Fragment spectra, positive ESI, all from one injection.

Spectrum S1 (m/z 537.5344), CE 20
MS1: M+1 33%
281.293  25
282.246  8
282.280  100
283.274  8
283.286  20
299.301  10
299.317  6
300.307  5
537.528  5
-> [M+H]+ of C34H68N2O2; a weak lead is N-[2-(hexadecanoylamino)ethyl]hexadecanamide, CCCCCCCCCCCCCCCC(=O)NCCNC(=O)CCCCCCCCCCCCCCC or something close to it. Likely class: Fatty Acyls. tR 4.9 min.
Structure candidates for C34H68N2O2 [M+H]+, most likely first: N-[2-(hexadecanoylamino)ethyl]hexadecanamide, CCCCCCCCCCCCCCCC(=O)NCCNC(=O)CCCCCCCCCCCCCCC: 67% | none of these: 33%
Fragment ions: 283.274 C17H35N2O+ | 282.280 C18H36NO+ | 281.293 C18H37N2+

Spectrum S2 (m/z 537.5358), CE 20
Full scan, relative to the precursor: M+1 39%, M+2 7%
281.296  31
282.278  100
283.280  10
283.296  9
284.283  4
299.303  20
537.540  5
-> [M+H]+ of C34H68N2O2; a weak lead is N-[2-(hexadecanoylamino)ethyl]hexadecanamide, CCCCCCCCCCCCCCCC(=O)NCCNC(=O)CCCCCCCCCCCCCCC or something close to it. Likely class: Fatty Acyls. tR 4.9 min.
Structure candidates for C34H68N2O2 [M+H]+, most likely first: N-[2-(hexadecanoylamino)ethyl]hexadecanamide, CCCCCCCCCCCCCCCC(=O)NCCNC(=O)CCCCCCCCCCCCCCC: 68% | none of these: 32%
Fragment ions: 537.540 C34H69N2O2+ precursor | 299.303 C18H39N2O+ | 282.278 C18H36NO+ | 281.296 C18H37N2+

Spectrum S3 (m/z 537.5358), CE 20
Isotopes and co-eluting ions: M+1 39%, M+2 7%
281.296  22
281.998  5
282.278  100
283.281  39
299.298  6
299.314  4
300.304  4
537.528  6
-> [M+H]+ of C34H68N2O2; a weak lead is N-[2-(hexadecanoylamino)ethyl]hexadecanamide, CCCCCCCCCCCCCCCC(=O)NCCNC(=O)CCCCCCCCCCCCCCC or something close to it. Likely class: Fatty Acyls. tR 4.9 min.
Structure candidates for C34H68N2O2 [M+H]+, most likely first: N-[2-(hexadecanoylamino)ethyl]hexadecanamide, CCCCCCCCCCCCCCCC(=O)NCCNC(=O)CCCCCCCCCCCCCCC: 67% | none of these: 33%
Fragment ions: 282.278 C18H36NO+ | 281.296 C18H37N2+

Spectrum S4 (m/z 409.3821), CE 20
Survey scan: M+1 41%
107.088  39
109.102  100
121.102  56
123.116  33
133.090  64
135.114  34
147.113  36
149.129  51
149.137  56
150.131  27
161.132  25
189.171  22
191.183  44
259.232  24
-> Ion formula probably C30H49+. Some main peaks are unassigned, so the spectrum may be mixed. tR 4.9 min.

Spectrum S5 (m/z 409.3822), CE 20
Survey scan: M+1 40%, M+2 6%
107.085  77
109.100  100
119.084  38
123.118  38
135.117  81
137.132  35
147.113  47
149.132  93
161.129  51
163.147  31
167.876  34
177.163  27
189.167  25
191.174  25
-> The ion is C30H49+. A better scan would help confirm this. Some main peaks are unassigned, so the spectrum may be mixed. tR 4.9 min.

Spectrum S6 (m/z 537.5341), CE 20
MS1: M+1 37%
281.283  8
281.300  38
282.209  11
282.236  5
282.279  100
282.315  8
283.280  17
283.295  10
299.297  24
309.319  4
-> [M+H]+ of C34H68N2O2; a weak lead is N-[2-(hexadecanoylamino)ethyl]hexadecanamide, CCCCCCCCCCCCCCCC(=O)NCCNC(=O)CCCCCCCCCCCCCCC or something close to it. Likely class: Fatty Acyls. tR 4.9 min.
Structure candidates for C34H68N2O2 [M+H]+, most likely first: N-[2-(hexadecanoylamino)ethyl]hexadecanamide, CCCCCCCCCCCCCCCC(=O)NCCNC(=O)CCCCCCCCCCCCCCC: 63% | 2-hexyl-N-[2-(2-hexyldecanoylamino)ethyl]decanamide, CCCCCCCCC(CCCCCC)C(=O)NCCNC(=O)C(CCCCCC)CCCCCCCC: 3% | none of these: 34%
Fragment ions: 299.297 C19H39O2+ | 282.315 C19H40N+ | 282.279 C18H36NO+ | 281.283 C19H37O+

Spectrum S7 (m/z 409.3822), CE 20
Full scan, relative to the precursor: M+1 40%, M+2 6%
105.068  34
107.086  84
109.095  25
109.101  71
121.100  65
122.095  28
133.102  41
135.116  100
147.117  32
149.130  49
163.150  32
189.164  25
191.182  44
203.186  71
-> The ion is C30H49+. A better scan would help confirm this. tR 4.9 min.
Fragment ions: 189.164 C14H21+ | 147.117 C11H15+ | 135.116 C10H15+ | 133.102 C10H13+ | 121.100 C9H13+ | 109.101 C8H13+ | 107.086 C8H11+

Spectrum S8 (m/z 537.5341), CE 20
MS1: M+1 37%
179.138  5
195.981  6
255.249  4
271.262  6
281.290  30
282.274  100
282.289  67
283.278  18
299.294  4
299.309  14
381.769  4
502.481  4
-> The ion is C34H69N2O2+. A better scan would help confirm this. Some main peaks are unassigned, so the spectrum may be mixed. tR 4.9 min.

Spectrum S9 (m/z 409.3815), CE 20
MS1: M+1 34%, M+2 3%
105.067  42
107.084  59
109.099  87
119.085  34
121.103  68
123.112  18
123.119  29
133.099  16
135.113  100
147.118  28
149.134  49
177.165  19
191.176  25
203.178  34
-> The ion is C30H49+. A better scan would help confirm this. Some main peaks are unassigned, so the spectrum may be mixed. tR 4.9 min.

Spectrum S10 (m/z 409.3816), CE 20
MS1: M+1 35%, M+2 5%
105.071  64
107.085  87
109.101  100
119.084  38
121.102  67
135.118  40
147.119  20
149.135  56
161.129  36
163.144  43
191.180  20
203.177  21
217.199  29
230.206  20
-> The ion is C30H49+. A better scan would help confirm this. tR 4.9 min.

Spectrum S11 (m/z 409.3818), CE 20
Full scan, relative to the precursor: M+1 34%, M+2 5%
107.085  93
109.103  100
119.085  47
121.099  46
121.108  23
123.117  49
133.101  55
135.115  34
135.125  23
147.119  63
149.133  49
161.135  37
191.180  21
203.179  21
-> Ion formula probably C30H49+. A better scan would help confirm this. Some main peaks are unassigned, so the spectrum may be mixed. tR 4.9 min.

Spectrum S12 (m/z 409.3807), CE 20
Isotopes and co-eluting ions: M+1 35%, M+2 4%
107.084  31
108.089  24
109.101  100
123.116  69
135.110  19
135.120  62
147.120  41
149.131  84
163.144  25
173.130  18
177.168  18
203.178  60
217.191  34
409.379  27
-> The ion is C30H49+. Some main peaks are unassigned, so the spectrum may be mixed. tR 5.0 min.

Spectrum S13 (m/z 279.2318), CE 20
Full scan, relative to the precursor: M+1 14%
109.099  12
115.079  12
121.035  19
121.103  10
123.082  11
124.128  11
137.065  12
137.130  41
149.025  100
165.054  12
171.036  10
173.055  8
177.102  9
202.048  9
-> Ion formula probably C18H31O2+. This spectrum alone may not be enough to confirm it. Some main peaks are unassigned, so the spectrum may be mixed. tR 5.0 min.

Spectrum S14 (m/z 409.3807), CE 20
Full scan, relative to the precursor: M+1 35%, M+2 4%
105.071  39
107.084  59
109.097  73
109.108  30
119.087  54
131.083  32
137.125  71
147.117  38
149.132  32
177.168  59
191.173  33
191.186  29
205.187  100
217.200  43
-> The ion is C30H49+. A better scan would help confirm this. Some main peaks are unassigned, so the spectrum may be mixed. tR 5.0 min.

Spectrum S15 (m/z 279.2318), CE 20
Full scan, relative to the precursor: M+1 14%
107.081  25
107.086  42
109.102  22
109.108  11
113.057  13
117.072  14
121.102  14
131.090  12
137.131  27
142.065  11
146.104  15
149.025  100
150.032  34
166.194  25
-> Ion formula probably C18H31O2+. This spectrum alone may not be enough to confirm it. Some main peaks are unassigned, so the spectrum may be mixed. tR 5.0 min.

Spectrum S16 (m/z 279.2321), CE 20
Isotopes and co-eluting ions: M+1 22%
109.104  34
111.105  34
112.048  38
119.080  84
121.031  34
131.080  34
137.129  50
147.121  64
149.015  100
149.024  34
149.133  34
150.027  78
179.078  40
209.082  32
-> Ion formula probably C18H31O2+. This spectrum alone may not be enough to confirm it. Some main peaks are unassigned, so the spectrum may be mixed. tR 5.0 min.

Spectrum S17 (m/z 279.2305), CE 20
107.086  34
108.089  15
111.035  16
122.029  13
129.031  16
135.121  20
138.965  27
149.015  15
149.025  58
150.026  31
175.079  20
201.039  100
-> Ion formula probably C18H31O2+. This spectrum alone may not be enough to confirm it. Some main peaks are unassigned, so the spectrum may be mixed. tR 5.0 min.

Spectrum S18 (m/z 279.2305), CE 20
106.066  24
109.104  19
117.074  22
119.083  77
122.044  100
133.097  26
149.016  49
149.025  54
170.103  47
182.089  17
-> Ion formula probably C18H31O2+. This spectrum alone may not be enough to confirm it. Some main peaks are unassigned, so the spectrum may be mixed. tR 5.0 min.

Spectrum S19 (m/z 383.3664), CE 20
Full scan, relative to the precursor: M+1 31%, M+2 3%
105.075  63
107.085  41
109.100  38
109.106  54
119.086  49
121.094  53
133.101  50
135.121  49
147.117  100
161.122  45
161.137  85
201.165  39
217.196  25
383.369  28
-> Ion formula probably C28H47+. Some main peaks are unassigned, so the spectrum may be mixed. tR 5.1 min.

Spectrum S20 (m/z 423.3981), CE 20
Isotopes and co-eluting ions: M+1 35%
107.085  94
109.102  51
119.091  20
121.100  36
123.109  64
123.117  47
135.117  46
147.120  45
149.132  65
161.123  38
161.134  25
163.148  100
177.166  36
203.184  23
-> Ion formula probably C31H51+. A better scan would help confirm this. tR 5.1 min.
Fragment ions: 163.148 C12H19+ | 149.132 C11H17+ | 135.117 C10H15+ | 123.117 C9H15+ | 121.100 C9H13+ | 109.102 C8H13+ | 107.085 C8H11+

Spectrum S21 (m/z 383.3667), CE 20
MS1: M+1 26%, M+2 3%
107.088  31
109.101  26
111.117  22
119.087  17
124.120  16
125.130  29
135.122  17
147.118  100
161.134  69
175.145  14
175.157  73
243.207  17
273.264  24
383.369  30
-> Ion formula probably C28H47+. Some main peaks are unassigned, so the spectrum may be mixed. tR 5.1 min.

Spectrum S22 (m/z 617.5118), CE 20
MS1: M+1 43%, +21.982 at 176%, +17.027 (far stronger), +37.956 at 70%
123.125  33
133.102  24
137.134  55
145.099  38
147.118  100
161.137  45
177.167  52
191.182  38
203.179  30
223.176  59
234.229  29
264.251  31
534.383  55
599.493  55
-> Ion formula probably C39H69O5+. Some main peaks are unassigned, so the spectrum may be mixed. tR 5.1 min.

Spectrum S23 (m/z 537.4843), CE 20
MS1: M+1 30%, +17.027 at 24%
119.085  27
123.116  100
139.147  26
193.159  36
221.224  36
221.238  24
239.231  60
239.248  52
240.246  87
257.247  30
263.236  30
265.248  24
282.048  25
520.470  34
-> Low-mass fragments fit 139.147 C10H19+, 119.085 C9H11+. tR 5.1 min.

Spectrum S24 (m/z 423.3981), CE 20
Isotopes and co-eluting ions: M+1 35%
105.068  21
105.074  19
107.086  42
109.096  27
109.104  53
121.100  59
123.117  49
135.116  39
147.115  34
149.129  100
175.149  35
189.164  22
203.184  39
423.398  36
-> Ion formula probably C31H51+. A better scan would help confirm this. Some main peaks are unassigned, so the spectrum may be mixed. tR 5.1 min.

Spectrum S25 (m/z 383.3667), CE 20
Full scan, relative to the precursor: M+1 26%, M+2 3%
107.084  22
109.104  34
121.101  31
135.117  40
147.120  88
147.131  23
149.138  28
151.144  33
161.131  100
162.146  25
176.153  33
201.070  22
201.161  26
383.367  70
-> Ion formula probably C28H47+. Some main peaks are unassigned, so the spectrum may be mixed. tR 5.1 min.

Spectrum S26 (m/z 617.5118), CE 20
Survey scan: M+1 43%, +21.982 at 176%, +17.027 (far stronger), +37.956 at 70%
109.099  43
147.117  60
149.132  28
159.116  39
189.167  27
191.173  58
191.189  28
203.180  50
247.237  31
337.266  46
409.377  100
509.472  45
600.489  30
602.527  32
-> Mass differences fit NH3 to 600.489. Low-mass fragments fit 147.117 C11H15+. tR 5.1 min.

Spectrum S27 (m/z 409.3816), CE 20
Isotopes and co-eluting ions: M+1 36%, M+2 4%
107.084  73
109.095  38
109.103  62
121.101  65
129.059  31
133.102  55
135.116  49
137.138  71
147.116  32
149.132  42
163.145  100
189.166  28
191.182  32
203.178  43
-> The ion is C30H49+. May be an in-source fragment. Some main peaks are unassigned, so the spectrum may be mixed. tR 5.1 min.

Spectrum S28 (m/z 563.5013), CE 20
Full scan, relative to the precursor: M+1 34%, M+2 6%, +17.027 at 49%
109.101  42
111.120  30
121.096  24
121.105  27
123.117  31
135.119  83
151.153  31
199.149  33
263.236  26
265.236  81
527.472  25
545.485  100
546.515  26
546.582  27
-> Ion formula probably C36H67O4+. Some main peaks are unassigned, so the spectrum may be mixed. tR 5.1 min.

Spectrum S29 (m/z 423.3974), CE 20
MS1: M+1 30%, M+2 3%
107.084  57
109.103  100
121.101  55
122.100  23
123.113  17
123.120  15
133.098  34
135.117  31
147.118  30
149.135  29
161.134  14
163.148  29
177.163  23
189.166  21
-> Ion formula probably C31H51+. A better scan would help confirm this. Some main peaks are unassigned, so the spectrum may be mixed. tR 5.1 min.

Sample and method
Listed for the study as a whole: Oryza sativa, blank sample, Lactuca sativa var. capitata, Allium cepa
Mass spectrometer: Waters Xevo G2 Q-Tof
Run details: tissue: caryopsis; organism: Oryza sativa; cultivar: Koshihikari
Title: Food lipidomics for 155 agricultural plant products
